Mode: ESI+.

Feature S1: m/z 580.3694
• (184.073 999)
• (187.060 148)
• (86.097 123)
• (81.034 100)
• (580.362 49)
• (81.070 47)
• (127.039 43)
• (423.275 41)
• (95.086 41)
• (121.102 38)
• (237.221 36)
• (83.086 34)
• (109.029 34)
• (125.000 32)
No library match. No formula scored well. Low-mass fragments fit 86.097 C5H12N+, 81.034 C5H5O+. RT 10.5 min.

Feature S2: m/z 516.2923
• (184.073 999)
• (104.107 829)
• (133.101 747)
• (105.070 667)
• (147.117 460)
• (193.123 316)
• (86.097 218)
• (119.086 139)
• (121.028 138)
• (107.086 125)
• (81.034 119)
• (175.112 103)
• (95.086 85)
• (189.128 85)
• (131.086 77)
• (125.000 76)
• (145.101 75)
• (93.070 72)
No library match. Candidate ion formulas, none certain: C27H43NNaO7+, score 0.13. Low-mass fragments fit 147.117 C11H15+, 145.101 C11H13+, 133.101 C10H13+, 131.086 C10H11+, 119.086 C9H11+, 107.086 C8H11+, 105.070 C8H9+, 104.107 C5H14NO+, 95.086 C7H11+, 93.070 C7H9+, 86.097 C5H12N+, 81.034 C5H5O+. RT 9.6 min.

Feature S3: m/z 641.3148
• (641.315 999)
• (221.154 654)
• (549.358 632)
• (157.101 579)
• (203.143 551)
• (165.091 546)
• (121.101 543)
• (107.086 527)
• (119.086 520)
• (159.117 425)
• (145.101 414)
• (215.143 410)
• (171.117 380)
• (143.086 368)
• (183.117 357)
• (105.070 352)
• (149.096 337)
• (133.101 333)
Ion C30H50NaO13+, likely [M+Na]+ of C30H50O13; structure open. This ion alone may not settle the call. RT 10.5 min.
Peaks: 105.070 = C8H9+ | 107.086 = C8H11+ | 119.086 = C9H11+ | 121.101 = C9H13+ | 133.101 = C10H13+ | 143.086 = C11H11+ | 145.101 = C11H13+ | 149.096 = C10H13O+ | 157.101 = C12H13+ | 159.117 = C12H15+ | 165.091 = C10H13O2+ | 171.117 = C13H15+ | 183.117 = C14H15+ | 203.143 = C14H19O+ | 215.143 = C15H19O+ | 221.154 = C14H21O2+ | 641.315 = C30H50NaO13+ precursor

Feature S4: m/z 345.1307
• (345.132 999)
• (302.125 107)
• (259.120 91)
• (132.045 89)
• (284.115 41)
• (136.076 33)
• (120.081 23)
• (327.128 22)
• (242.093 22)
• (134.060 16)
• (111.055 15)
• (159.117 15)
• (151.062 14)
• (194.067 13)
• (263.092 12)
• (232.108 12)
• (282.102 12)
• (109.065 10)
Probably not a sample metabolite as such: calcium adduct ion, CaC11H26N2O6Na+. RT 2.6 min.

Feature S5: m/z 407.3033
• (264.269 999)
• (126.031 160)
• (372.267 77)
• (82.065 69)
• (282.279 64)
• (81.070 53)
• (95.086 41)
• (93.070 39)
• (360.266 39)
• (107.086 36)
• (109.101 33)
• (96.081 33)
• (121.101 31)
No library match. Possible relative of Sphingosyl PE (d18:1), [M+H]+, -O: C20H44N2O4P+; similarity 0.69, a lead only. Candidate ion formulas, none certain: C25H40N2NaO+, score 0.09. Low-mass fragments fit 82.065 C5H8N+, 81.070 C6H9+. RT 9.0 min.

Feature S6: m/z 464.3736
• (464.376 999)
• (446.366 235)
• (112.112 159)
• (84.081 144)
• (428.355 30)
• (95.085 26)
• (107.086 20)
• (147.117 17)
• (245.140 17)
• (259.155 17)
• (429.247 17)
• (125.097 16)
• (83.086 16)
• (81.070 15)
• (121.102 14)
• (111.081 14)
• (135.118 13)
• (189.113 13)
Best ion formula, uncertain: C28H50NO4+. RT 9.8 min.
Peaks: 81.070 = C6H9+ | 83.086 = C6H11+ | 84.081 = C5H10N+ | 95.085 = C7H11+ | 107.086 = C8H11+ | 111.081 = C7H11O+ | 112.112 = C7H14N+ | 121.102 = C9H13+ | 125.097 = C8H13O+ | 135.118 = C10H15+ | 147.117 = C11H15+ | 189.113 = C9H17O4+ | 464.376 = C28H50NO4+ precursor

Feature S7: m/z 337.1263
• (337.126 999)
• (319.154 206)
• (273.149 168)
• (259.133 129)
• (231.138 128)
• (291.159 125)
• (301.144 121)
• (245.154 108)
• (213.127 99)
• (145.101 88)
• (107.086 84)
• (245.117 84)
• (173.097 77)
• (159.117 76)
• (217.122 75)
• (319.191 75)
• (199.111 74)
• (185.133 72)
The ion is C15H22NaO7+. This ion alone may not settle the call. RT 6.8 min.
Peaks: 107.086 = C8H11+ | 145.101 = C11H13+ (loss of C4H9NaO7) | 159.117 = C12H15+ (loss of C3H7NaO7) | 173.097 = C12H13O+ (loss of C3H9NaO6) | 185.133 = C14H17+ (loss of CH5NaO7) | 199.111 = C14H15O+ (loss of CH7NaO6) | 217.122 = C14H17O2+ (loss of CH5NaO5) | 245.117 = C15H17O3+ (loss of H5NaO4) | 337.126 = C15H22NaO7+ precursor

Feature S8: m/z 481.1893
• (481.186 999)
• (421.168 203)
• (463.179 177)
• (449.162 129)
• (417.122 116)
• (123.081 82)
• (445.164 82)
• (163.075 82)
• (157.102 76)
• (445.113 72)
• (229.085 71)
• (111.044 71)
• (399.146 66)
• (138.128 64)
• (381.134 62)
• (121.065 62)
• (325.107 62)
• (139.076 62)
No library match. No formula scored well. Losses from the precursor: H2O to 463.179, C2H4O2 to 421.168. Low-mass fragments fit 139.076 C8H11O2+, 138.128 C9H16N+, 123.081 C8H11O+, 121.065 C8H9O+, 111.044 C6H7O2+. RT 3.4 min.

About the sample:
Source given for the study: environmental samples
Mass spectrometer: Q Exactive
Preparation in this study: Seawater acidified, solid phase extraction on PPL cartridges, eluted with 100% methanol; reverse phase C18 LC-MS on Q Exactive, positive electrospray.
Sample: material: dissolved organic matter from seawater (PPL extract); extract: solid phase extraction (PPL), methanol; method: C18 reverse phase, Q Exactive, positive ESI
Title: Lab ETNP 2017 and 2018
Tags: DOM, marine metabolomes
